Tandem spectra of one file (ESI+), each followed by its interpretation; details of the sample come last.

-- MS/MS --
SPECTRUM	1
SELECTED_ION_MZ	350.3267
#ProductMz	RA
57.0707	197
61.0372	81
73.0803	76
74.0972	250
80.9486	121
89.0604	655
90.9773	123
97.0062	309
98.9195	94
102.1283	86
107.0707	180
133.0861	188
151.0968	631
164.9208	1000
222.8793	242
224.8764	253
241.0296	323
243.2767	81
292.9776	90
Best ion formula, uncertain: C19H44NO4+. Much of the strong signal is not assigned to this ion. The spectrum may be mixed. Retention 88 s. CE 27.5.

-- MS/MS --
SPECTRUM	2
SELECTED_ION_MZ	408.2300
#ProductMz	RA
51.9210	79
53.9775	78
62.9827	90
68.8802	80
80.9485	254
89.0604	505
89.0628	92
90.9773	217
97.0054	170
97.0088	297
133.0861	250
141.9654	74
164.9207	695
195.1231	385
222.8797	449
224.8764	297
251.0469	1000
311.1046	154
Fragments with one fitting formula: 133.0861 C6H13O3+, 89.0604 C4H9O2+. Possible markers: 133.0861 (polyethylene glycol unit), 89.0604 (polyethylene glycol unit). No formula scored well. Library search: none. The spectrum may be mixed. Retention 87 s. CE 27.5.

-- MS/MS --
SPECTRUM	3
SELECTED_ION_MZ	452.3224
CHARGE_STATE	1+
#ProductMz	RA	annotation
57.0707	107	C4H9+ (*CCCC)
73.0655	50	C4H9O+ (*OCCCC)
80.9486	131
89.0603	705	C4H9O2+
97.0063	105
101.0966	99	C6H13O+ (*CCOCCCC)
107.0707	202	C4H11O3+
111.0447	55	C6H7O2+
133.0862	292	C6H13O3+
145.1226	797	C8H17O2+ (*CCOCCOCCCC)
149.0239	49	C8H5O3+
149.1175	117	C7H17O3+
155.0705	834	C8H11O3+
157.0862	142	C8H13O3+
163.1331	1000	C8H19O3+ (*OCCOCCOCCCC)
164.9206	54
173.0811	159	C8H13O4+
217.1075	324	C10H17O5+
239.1492	127	C10H23O6+
255.1591	177
261.1337	132
317.1961	347
[M+NH4]+ of C22H42O8, probably Bis[2-(2-butoxyethoxy)ethyl] hexandioate, CCCCOCCOCCOC(=O)CCCCC(=O)OCCOCCOCCCC. Confidence 0.72. Retention 90 s. CE 27.5.
Chance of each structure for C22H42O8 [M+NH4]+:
Bis[2-(2-butoxyethoxy)ethyl] hexandioate, CCCCOCCOCCOC(=O)CCCCC(=O)OCCOCCOCCCC 0.72
none of these 0.28

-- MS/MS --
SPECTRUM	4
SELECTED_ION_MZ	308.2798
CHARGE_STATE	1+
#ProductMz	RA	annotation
57.0708	188	C4H9+
59.0500	222	C3H7O+
69.0177	123
71.0863	300	C5H11+
80.9485	158
85.1019	239	C6H13+
86.9064	121
89.0604	682
97.0059	281
97.0091	296
101.0602	298	C5H9O2+
101.9600	142
133.0862	184
151.0968	1000	C6H15O4+
164.9208	956
166.9166	222
Ion C16H38NO4+, likely [M+NH4]+ of C16H34O4; structure open. Class: Organooxygen compounds. Confidence 0.84. Retention 88 s. CE 27.5.
Chance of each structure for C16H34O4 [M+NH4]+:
2-[2-(2-decoxyethoxy)ethoxy]ethanol, CCCCCCCCCCOCCOCCOCCO 0.21
2-[2-(2-decan-2-yloxyethoxy)ethoxy]ethanol, CCCCCCCCC(C)OCCOCCOCCO 0.16
2-[2-[2-(3-methylnonoxy)ethoxy]ethoxy]ethanol, CCCCCCC(C)CCOCCOCCOCCO 0.03
2-[2-(2-decan-3-yloxyethoxy)ethoxy]ethanol, CCCCCCCC(CC)OCCOCCOCCO 0.03
none of these 0.57

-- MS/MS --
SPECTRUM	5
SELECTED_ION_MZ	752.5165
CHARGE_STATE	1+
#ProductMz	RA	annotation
57.0708	488	C4H9+ (*C(C)(C)C)
66.0432	114
66.0452	160
87.0447	299	C4H7O2+
87.0812	43	C5H11O+
89.0604	1000	C4H9O2+ (*CCOCCO)
97.0085	52
107.0708	85	C4H11O3+ (*OCCOCCO)
121.0654	170	C8H9O+
131.0703	110	C6H11O3+
133.0862	863	C6H13O3+ (*CCOCCOCCO)
147.0809	79	C10H11O+
149.0965	75	C10H13O+
149.1176	101	C7H17O3+
165.0914	117	C10H13O2+
167.1071	42	C10H15O2+
177.1124	192	C8H17O4+ (*CCOCCOCCOCCO)
226.9526	39
233.1905	286	C16H25O+ (*CCOc1ccc(C(C)(C)CC(C)(C)C)cc1)
259.2063	42	C18H27O+
277.2167	399	C18H29O2+ (*CCOCCOc1ccc(C(C)(C)CC(C)(C)C)cc1)
321.2427	41	C20H33O3+ (*CCOCCOCCOc1ccc(C(C)(C)CC(C)(C)C)cc1)
[M+NH4]+ of C38H70O13, probably CC(C)(C)CC(C)(C)c1ccc(OCCOCCOCCOCCOCCOCCOCCOCCOCCOCCOCCOCCO)cc1. Class: Benzene and substituted derivatives. Confidence 0.73. Retention 98 s. CE 27.5.
Chance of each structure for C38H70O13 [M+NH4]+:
CC(C)(C)CC(C)(C)c1ccc(OCCOCCOCCOCCOCCOCCOCCOCCOCCOCCOCCOCCO)cc1 0.73
CCCCCCCCc1ccc(OCCOCCOCCOCCOCCOCCOCCOCCOCCOCCOCCOCCO)cc1 0.04
none of these 0.23

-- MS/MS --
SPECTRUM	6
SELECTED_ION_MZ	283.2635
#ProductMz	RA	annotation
57.0708	113	C4H9+
69.0707	134	C5H9+
71.0863	140	C5H11+
80.9487	105
81.0706	313	C6H9+
83.0862	236	C6H11+
85.0656	83	C5H9O+
89.0604	187
95.0861	306	C7H11+
97.0080	190
97.1018	186	C7H13+
107.0862	86	C8H11+
109.1018	272	C8H13+
121.1016	127	C9H13+
123.1173	112	C9H15+
135.1171	148	C10H15+
149.1328	116	C11H17+
164.9208	1000
166.9168	84
209.1179	170
222.8797	118
283.2636	809	C18H35O2+ precursor
Ion C18H35O2+, likely [M+H]+ of C18H34O2; structure open. Confidence 0.91. The spectrum may be mixed. Retention 93 s. CE 27.5.

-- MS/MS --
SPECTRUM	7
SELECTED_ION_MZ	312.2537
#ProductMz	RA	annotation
57.0708	21
73.0293	28
80.9486	31
90.9774	58
91.0549	99	C7H7+
97.0055	54
97.0089	77
98.9848	108
155.0471	31
159.0424	20
160.0152	20
164.9206	33
165.0914	56	C10H13O2+
183.1023	22
211.1332	1000	C12H19O3+
228.7611	25
228.7710	30
239.1495	33
239.1643	46	C14H23O3+ (C4H11N lost)
267.1960	69	C16H27O3+ (C2H7N lost)
Ion C18H34NO3+, likely [M+NH4]+ of C18H30O3; structure open. Confidence 0.71. Retention 97 s. CE 27.5.

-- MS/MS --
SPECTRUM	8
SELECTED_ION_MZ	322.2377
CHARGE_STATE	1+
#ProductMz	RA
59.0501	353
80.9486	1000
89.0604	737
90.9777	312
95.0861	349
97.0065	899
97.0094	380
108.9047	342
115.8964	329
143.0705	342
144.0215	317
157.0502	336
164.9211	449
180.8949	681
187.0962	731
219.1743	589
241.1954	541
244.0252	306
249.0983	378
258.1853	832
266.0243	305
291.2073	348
Best ion formula, uncertain: C19H32NO3+. A better scan would help confirm this. Much of the strong signal is not assigned to this ion. Retention 90 s. CE 27.5.

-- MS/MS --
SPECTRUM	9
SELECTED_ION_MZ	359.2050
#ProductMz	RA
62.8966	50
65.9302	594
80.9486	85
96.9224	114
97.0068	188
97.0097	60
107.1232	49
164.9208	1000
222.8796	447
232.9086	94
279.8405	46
Best ion formula, uncertain: C21H28NO4+. What was isolated is the M+1 isotope of that ion. The spectrum may be mixed. Retention 91 s. CE 27.5.

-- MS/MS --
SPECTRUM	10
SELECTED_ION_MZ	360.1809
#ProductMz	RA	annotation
78.9432	24
80.9486	52
97.0068	56
105.0340	249	C7H5O+
123.0446	26
163.0756	1000	C10H11O2+
164.9210	109
218.7943	21
224.8762	32
264.9571	21
350.9835	26
[M+NH4]+ of C20H22O5; best candidate, uncertain: Di(propylene glycol) dibenzoate, CC(COCC(C)OC(=O)c1ccccc1)OC(=O)c1ccccc1. Confidence 0.61. The spectrum may be mixed. Retention 92 s. CE 27.5.
Chance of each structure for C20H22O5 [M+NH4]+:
Di(propylene glycol) dibenzoate, CC(COCC(C)OC(=O)c1ccccc1)OC(=O)c1ccccc1 0.61
2-(2-benzoyloxypropoxy)propyl benzoate, CC(COC(=O)c1ccccc1)OCC(C)OC(=O)c1ccccc1 0.14
2-(1-benzoyloxypropan-2-yloxy)propyl benzoate, CC(COC(=O)c1ccccc1)OC(C)COC(=O)c1ccccc1 0.06
3-(3-benzoyloxypropoxy)propyl benzoate, O=C(OCCCOCCCOC(=O)c1ccccc1)c1ccccc1 0.04
none of these 0.15

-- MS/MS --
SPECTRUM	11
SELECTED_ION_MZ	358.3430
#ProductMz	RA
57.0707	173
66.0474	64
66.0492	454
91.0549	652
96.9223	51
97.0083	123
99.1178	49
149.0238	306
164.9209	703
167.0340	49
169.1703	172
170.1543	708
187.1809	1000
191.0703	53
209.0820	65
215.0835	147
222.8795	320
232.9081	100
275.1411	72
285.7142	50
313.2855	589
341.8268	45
Mass differences fit C2H7N to 313.2855. Fragments with one fitting formula: 170.1543 C10H20NO+, 169.1703 C10H21N2+, 91.0549 C7H7+. Possible markers: 91.0549 (benzyl or tropylium). No formula scored well. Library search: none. The spectrum may be mixed. Retention 98 s. CE 27.5.

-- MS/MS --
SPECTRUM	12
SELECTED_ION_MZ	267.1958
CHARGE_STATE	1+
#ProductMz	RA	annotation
57.0708	66	C4H9+
80.9486	31
97.0080	20
98.9848	229
137.0963	36
147.0810	39
159.0420	43
165.0914	195	C10H13O2+
183.1020	164	C10H15O3+ (C6H12 lost)
211.1333	1000	C12H19O3+ (C4H8 lost)
267.1945	40	C16H27O3+ precursor
Ion C16H27O3+, likely [M+H]+ of C16H26O3; structure open. Confidence 0.86. Retention 95 s. CE 27.5.

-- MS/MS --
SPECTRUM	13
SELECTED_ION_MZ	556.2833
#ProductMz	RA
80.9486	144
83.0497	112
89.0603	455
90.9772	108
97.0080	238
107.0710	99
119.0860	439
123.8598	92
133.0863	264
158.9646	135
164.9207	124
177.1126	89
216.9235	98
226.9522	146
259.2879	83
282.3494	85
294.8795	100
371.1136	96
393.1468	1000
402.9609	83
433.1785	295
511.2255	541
Mass differences fit C2H7N to 511.2255. Fragments with one fitting formula: 133.0863 C6H13O3+, 119.0860 C9H11+, 107.0710 C4H11O3+, 89.0603 C4H9O2+, 83.0497 C5H7O+. Possible markers: 133.0863 (polyethylene glycol unit), 89.0603 (polyethylene glycol unit). No formula scored well. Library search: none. Retention 98 s. CE 27.5.

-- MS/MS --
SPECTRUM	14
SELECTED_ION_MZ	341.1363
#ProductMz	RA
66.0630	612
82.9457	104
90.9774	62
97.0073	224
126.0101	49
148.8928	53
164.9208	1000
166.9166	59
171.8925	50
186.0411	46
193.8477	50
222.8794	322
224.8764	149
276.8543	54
The ion is C15H26KO6+. This ion alone may not settle the call. Much of the strong signal is not assigned to this ion. Retention 87 s. CE 27.5.

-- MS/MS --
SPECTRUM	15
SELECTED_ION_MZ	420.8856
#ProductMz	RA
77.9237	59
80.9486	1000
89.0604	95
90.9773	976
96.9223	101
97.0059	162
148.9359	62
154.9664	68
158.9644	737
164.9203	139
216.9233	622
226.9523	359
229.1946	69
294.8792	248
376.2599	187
Likely inorganic or metal-containing ion. Confidence 0.80. Retention 99 s. CE 27.5.

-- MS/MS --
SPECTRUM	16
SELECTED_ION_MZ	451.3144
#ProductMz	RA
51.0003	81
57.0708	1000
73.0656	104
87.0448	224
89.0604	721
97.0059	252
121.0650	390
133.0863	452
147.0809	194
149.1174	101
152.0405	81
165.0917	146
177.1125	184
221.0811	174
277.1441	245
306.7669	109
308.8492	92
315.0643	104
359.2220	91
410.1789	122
Fragments with one fitting formula: 165.0917 C10H13O2+, 149.1174 C7H17O3+, 133.0863 C6H13O3+, 121.0650 C8H9O+, 89.0604 C4H9O2+. Possible markers: 133.0863 (polyethylene glycol unit), 89.0604 (polyethylene glycol unit). No formula scored well. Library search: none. Retention 94 s. CE 27.5.

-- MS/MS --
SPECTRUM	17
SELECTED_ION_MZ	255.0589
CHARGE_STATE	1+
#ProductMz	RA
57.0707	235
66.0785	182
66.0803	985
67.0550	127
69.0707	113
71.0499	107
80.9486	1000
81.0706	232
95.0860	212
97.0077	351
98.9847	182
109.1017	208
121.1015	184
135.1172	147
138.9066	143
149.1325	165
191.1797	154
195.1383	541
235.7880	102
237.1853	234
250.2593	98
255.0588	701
No formula scored well. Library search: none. The spectrum may be mixed. Retention 89 s. CE 27.5.

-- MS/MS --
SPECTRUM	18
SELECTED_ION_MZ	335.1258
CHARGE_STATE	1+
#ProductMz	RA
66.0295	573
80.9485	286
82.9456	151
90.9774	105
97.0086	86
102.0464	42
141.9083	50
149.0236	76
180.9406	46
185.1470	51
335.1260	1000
The ion is C19H20NaO4+. This ion alone may not settle the call. Retention 98 s. CE 27.5.

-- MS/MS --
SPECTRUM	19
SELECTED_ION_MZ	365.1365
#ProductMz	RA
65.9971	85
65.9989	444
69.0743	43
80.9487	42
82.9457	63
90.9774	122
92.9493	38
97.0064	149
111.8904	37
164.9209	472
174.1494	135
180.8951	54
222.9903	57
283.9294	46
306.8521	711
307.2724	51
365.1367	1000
The ion is C20H22NaO5+. This ion alone may not settle the call. Much of the strong signal is not assigned to this ion. Retention 93 s. CE 27.5.

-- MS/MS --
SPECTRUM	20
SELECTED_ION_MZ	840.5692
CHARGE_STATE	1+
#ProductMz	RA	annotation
59.9221	50
61.0734	50
61.9033	59
73.0655	56	C4H9O+
87.0447	357	C4H7O2+
89.0604	1000	C4H9O2+
97.0057	113
97.0087	103
107.0708	70	C4H11O3+
121.0653	148	C8H9O+
131.0709	119	C6H11O3+
133.0863	776	C6H13O3+
147.0808	79	C10H11O+
149.0969	66	C10H13O+
149.1177	100	C7H17O3+
165.0913	121	C10H13O2+
177.1127	185	C8H17O4+
194.0482	57
233.1905	305	C16H25O+
277.2167	333	C18H29O2+
299.7809	54
377.0024	58
Ion C42H82NO15+, likely [M+NH4]+ of C42H78O15; structure open. Confidence 0.71. Retention 96 s. CE 27.5.
Chance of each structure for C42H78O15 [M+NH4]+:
Triton X-100.14, CC(C)(C)CC(C)(C)c1ccc(OCCOCCOCCOCCOCCOCCOCCOCCOCCOCCOCCOCCOCCOCCO)cc1 0.30
CCCCCCCCc1ccc(OCCOCCOCCOCCOCCOCCOCCOCCOCCOCCOCCOCCOCCOCCO)cc1 0.15
none of these 0.55

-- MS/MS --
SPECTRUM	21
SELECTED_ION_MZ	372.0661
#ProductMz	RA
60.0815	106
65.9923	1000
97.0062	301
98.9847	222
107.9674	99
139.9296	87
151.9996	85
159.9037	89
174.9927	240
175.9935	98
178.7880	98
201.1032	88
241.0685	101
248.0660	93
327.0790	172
Likely inorganic or metal-containing ion. A better scan would help confirm this. Confidence 0.78. The spectrum may be mixed. Retention 90 s. CE 27.5.

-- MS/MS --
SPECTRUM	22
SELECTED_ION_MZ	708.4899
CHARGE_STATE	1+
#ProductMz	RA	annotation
57.0708	533	C4H9+
66.0712	186
87.0447	298	C4H7O2+
87.0811	47	C5H11O+
89.0604	1000	C4H9O2+
97.0084	56
107.0707	66	C4H11O3+
121.0652	191	C8H9O+
131.0708	108	C6H11O3+
133.0863	871	C6H13O3+
135.0805	36
147.0807	171	C10H11O+
149.1175	165	C7H17O3+
165.0913	173	C10H13O2+
175.0968	34
177.1125	171	C8H17O4+
191.1068	39
209.1180	37
233.1903	360	C16H25O+
259.2064	50	C18H27O+
277.2166	539	C18H29O2+
321.2430	51	C20H33O3+
[M+NH4]+ of C36H66O12; best candidate, uncertain: Octoxynol-11, CC(C)(C)CC(C)(C)c1ccc(OCCOCCOCCOCCOCCOCCOCCOCCOCCOCCOCCO)cc1. Class: Benzene and substituted derivatives. Confidence 0.63. Retention 100 s. CE 27.5.
Chance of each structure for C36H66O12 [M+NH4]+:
Octoxynol-11, CC(C)(C)CC(C)(C)c1ccc(OCCOCCOCCOCCOCCOCCOCCOCCOCCOCCOCCO)cc1 0.63
CCCCCCCCc1ccc(OCCOCCOCCOCCOCCOCCOCCOCCOCCOCCOCCO)cc1 0.03
none of these 0.34

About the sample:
Organism: Homo sapiens
Instrument: Thermo Q Exactive Orbitrap
Material: Adipocyte spheroids
Time: day 0
Method: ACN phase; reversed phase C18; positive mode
Strain: TERT-hWA
Extract: ACN phase
Treatment: adipogenic differentiation cocktail
Data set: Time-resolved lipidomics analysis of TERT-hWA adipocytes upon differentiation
